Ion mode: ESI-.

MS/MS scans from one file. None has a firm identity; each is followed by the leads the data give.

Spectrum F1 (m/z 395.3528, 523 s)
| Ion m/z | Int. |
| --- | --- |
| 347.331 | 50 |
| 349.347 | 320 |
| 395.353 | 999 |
The ion is C25H47O3-.
Fragment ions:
  m/z 347.331 C24H43O- (loss of CH4O2)
  m/z 349.347 C24H45O- (loss of CH2O2)
  m/z 395.353 precursor

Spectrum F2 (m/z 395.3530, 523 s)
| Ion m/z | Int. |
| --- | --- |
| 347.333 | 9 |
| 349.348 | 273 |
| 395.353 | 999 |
The ion is C25H47O3-. Class: Fatty Acyls.
Fragment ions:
  m/z 349.348 C24H45O- (loss of CH2O2)
  m/z 395.353 precursor

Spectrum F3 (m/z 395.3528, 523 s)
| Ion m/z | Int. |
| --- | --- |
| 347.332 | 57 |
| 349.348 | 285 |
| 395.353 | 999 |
The ion is C25H47O3-. Class: Fatty Acyls.
Fragment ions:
  m/z 347.332 C24H43O- (loss of CH4O2)
  m/z 349.348 C24H45O- (loss of CH2O2)
  m/z 395.353 precursor

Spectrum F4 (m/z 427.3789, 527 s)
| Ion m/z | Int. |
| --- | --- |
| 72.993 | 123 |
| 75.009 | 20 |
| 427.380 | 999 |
Ion C26H51O4-, likely [M-H]- of C26H52O4; structure open. Class: Fatty Acyls.
Ranked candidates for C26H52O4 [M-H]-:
  2,3-dihydroxyhexacosanoic acid, CCCCCCCCCCCCCCCCCCCCCCCC(O)C(O)C(=O)O 0.35
  2-(2-hydroxytetracosoxy)acetic acid, CCCCCCCCCCCCCCCCCCCCCCC(O)COCC(=O)O 0.09
  2,2-didodecoxyethene-1,1-diol, CCCCCCCCCCCCOC(OCCCCCCCCCCCC)=C(O)O 0.04
  2-(1-octoxyhexadecoxy)acetic acid, CCCCCCCCCCCCCCCC(OCCCCCCCC)OCC(=O)O 0.04
  none of these 0.48
Fragment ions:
  m/z 72.993 C2HO3-
  m/z 75.009 C2H3O3-
  m/z 427.380 precursor

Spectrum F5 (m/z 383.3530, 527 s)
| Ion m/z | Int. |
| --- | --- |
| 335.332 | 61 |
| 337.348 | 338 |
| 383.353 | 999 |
The ion is C24H47O3-. Class: Fatty Acyls.
Fragment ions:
  m/z 335.332 C23H43O- (loss of CH4O2)
  m/z 337.348 C23H45O- (loss of CH2O2)
  m/z 383.353 precursor

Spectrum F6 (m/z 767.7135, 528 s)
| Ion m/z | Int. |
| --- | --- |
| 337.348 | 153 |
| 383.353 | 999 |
The ion is C48H95O6-. Class: Fatty Acyls.
Fragment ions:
  m/z 337.348 C23H45O-
  m/z 383.353 C24H47O3-

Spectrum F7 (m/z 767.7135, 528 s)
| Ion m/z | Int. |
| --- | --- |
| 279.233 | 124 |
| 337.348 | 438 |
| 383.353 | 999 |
The ion is C48H95O6-. Class: Fatty Acyls.
Fragment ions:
  m/z 279.233 C18H31O2-
  m/z 337.348 C23H45O-
  m/z 383.353 C24H47O3-

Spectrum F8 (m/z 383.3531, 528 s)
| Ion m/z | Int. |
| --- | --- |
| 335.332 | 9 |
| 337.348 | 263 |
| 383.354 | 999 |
The ion is C24H47O3-.
Fragment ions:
  m/z 337.348 C23H45O- (loss of CH2O2)
  m/z 383.354 precursor

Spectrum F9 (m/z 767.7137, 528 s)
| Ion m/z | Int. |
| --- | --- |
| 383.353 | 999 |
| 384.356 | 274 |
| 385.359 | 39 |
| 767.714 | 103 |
The ion is C48H95O6-. A better scan would help confirm this.
Fragment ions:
  m/z 383.353 C24H47O3-
  m/z 767.714 precursor

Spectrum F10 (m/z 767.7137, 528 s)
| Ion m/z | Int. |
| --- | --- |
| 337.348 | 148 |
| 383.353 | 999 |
The ion is C48H95O6-. Class: Fatty Acyls.
Fragment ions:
  m/z 337.348 C23H45O-
  m/z 383.353 C24H47O3-

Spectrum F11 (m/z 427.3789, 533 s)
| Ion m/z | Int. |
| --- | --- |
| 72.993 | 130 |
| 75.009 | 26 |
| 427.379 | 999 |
Ion C26H51O4-, likely [M-H]- of C26H52O4; structure open. Class: Fatty Acyls.
Ranked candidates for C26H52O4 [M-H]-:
  2,3-dihydroxyhexacosanoic acid, CCCCCCCCCCCCCCCCCCCCCCCC(O)C(O)C(=O)O 0.35
  2-(2-hydroxytetracosoxy)acetic acid, CCCCCCCCCCCCCCCCCCCCCCC(O)COCC(=O)O 0.09
  2,2-didodecoxyethene-1,1-diol, CCCCCCCCCCCCOC(OCCCCCCCCCCCC)=C(O)O 0.04
  2-(1-octoxyhexadecoxy)acetic acid, CCCCCCCCCCCCCCCC(OCCCCCCCC)OCC(=O)O 0.04
  none of these 0.48
Fragment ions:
  m/z 72.993 C2HO3-
  m/z 75.009 C2H3O3-
  m/z 427.379 precursor

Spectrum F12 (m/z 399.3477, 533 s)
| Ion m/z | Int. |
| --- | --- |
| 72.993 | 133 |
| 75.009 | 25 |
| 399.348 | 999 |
The ion is C24H47O4-. Class: Fatty Acyls.
Fragment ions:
  m/z 72.993 C2HO3-
  m/z 75.009 C2H3O3-
  m/z 399.348 precursor

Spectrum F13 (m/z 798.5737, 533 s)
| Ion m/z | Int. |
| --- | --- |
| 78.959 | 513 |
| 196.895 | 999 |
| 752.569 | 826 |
The ion is C44H80NO11-. A better scan would help confirm this. Much of the strong signal is not assigned to this ion.

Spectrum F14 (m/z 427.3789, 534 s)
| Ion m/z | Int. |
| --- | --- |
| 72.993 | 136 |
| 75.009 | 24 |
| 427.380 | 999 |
Ion C26H51O4-, likely [M-H]- of C26H52O4; structure open. Class: Fatty Acyls.
Ranked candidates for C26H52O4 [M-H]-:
  2,3-dihydroxyhexacosanoic acid, CCCCCCCCCCCCCCCCCCCCCCCC(O)C(O)C(=O)O 0.35
  2-(2-hydroxytetracosoxy)acetic acid, CCCCCCCCCCCCCCCCCCCCCCC(O)COCC(=O)O 0.09
  2,2-didodecoxyethene-1,1-diol, CCCCCCCCCCCCOC(OCCCCCCCCCCCC)=C(O)O 0.04
  2-(1-octoxyhexadecoxy)acetic acid, CCCCCCCCCCCCCCCC(OCCCCCCCC)OCC(=O)O 0.04
  none of these 0.48
Fragment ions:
  m/z 72.993 C2HO3-
  m/z 75.009 C2H3O3-
  m/z 427.380 precursor

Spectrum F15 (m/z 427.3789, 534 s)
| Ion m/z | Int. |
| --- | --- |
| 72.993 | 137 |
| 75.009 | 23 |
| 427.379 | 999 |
Ion C26H51O4-, likely [M-H]- of C26H52O4; structure open. Class: Fatty Acyls.
Ranked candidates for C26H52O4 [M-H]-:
  2,3-dihydroxyhexacosanoic acid, CCCCCCCCCCCCCCCCCCCCCCCC(O)C(O)C(=O)O 0.35
  2-(2-hydroxytetracosoxy)acetic acid, CCCCCCCCCCCCCCCCCCCCCCC(O)COCC(=O)O 0.09
  2,2-didodecoxyethene-1,1-diol, CCCCCCCCCCCCOC(OCCCCCCCCCCCC)=C(O)O 0.04
  2-(1-octoxyhexadecoxy)acetic acid, CCCCCCCCCCCCCCCC(OCCCCCCCC)OCC(=O)O 0.04
  none of these 0.48
Fragment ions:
  m/z 72.993 C2HO3-
  m/z 75.009 C2H3O3-
  m/z 427.379 precursor

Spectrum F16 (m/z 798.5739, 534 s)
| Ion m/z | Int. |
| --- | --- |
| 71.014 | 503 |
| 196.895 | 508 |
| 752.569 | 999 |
The ion is C44H80NO11-. A better scan would help confirm this.
Fragment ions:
  m/z 71.014 C3H3O2-
  m/z 752.569 C43H78NO9- (loss of CH2O2)
